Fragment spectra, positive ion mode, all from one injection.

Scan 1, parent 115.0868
vs (50-100%): 98.0605 [C5H8NO+ (NH3 lost)], 115.0869 [C5H11N2O+ precursor]
s (15-50%): 72.0815 [C4H10N+ (HNCO lost)]
m (4-15%): 70.0658 [C4H8N+ (CH3NO lost)], 88.9690
ID: Likely formula C5H10N2O ([M+H]+, ion C5H11N2O+). Confidence 0.87. It comes off at 5.4 min.
Chance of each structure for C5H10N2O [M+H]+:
16% 1,3-diazepan-2-one, O=C1NCCCCN1
8% pyrrolidine-1-carboxamide, NC(=O)N1CCCC1
76% other

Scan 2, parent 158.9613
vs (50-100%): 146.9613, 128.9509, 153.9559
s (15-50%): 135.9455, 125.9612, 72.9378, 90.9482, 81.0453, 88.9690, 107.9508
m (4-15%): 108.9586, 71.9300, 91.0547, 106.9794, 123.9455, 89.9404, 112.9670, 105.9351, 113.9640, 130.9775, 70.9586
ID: Likely inorganic or metal-containing ion. Confidence 0.80. It comes off at 5.4 min.

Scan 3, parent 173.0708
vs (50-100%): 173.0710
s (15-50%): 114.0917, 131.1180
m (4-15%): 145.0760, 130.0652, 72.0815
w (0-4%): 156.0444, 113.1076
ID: Tentative composition C10H9N2O+. This ion alone may not settle the call. It comes off at 5.4 min.

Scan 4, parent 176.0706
vs (50-100%): 105.0703 [C8H9+ (C2HNO2 lost)]
s (15-50%): 150.0915, 119.0494 [C8H7O+ (C2H3NO lost)], 136.0757
m (4-15%): 108.0812, 91.0548 [C7H7+ (C3H3NO2 lost)], 160.0759, 132.0807 [C9H10N+ (CO2 lost)], 160.0503, 114.0916, 136.0614, 161.0791, 147.9632, 79.0547 [C6H7+ (C4H3NO2 lost)]
ID: Tentative composition C10H10NO2+. Confidence 0.78. It comes off at 5.4 min.

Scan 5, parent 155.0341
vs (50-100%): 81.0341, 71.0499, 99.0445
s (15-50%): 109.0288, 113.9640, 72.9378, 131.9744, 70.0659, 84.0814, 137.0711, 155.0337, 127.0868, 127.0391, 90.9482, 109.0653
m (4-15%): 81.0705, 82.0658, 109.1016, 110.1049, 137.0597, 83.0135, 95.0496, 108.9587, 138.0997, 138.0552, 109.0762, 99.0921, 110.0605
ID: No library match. Formula: undetermined. Mass differences fit CO to 127.0391, CH2O2 to 109.0288, C2H2O3 to 81.0341. Fragments with one fitting formula: 127.0391 C6H7O3+, 109.0288 C6H5O2+, 99.0445 C5H7O2+, 95.0496 C6H7O+, 81.0341 C5H5O+. It comes off at 5.5 min.

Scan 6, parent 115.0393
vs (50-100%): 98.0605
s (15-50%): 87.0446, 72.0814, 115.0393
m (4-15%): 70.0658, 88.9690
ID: Tentative composition C5H7O3+. A better scan would help confirm this. It comes off at 5.5 min.

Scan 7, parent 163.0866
vs (50-100%): 163.0866 [C9H11N2O+ precursor], 145.0759 [C9H9N2+ (H2O lost)], 107.0859 [C8H11+ (CN2O lost)], 139.9822
s (15-50%): 116.9665, 95.0860 [C7H11+ (C2N2O lost)], 81.0705 [C6H9+ (C3H2N2O lost)], 93.0704 [C7H9+ (C2H2N2O lost)], 121.1014, 84.9602, 79.0548 [C6H7+ (C3H4N2O lost)]
m (4-15%): 135.0916 [C8H11N2+ (CO lost)], 121.0592, 135.1167, 80.9457, 131.0417, 83.0861, 102.9707, 120.0559, 91.0546 [C7H7+ (C2H4N2O lost)], 121.0763 [C7H9N2+ (C2H2O lost)], 122.0364, 133.0760 [C8H9N2+ (CH2O lost)]
w (0-4%): 107.0495 [C7H7O+ (C2H4N2 lost)], 98.9560, 117.0700, 120.9809, 123.0920
ID: Likely formula C9H10N2O ([M+H]+, ion C9H11N2O+). Confidence 0.80. It comes off at 5.5 min.

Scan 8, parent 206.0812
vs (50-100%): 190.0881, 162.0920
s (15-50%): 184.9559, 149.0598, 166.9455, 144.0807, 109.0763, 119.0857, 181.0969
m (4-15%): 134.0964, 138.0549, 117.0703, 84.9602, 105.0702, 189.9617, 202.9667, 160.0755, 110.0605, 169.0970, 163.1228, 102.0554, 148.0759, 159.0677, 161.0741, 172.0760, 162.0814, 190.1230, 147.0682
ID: Tentative composition C11H12NO3+. A better scan would help confirm this. It comes off at 5.6 min.

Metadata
Instrument: Q Exactive
Run type: medium control
Medium: YMS
Extract: methanol
Title: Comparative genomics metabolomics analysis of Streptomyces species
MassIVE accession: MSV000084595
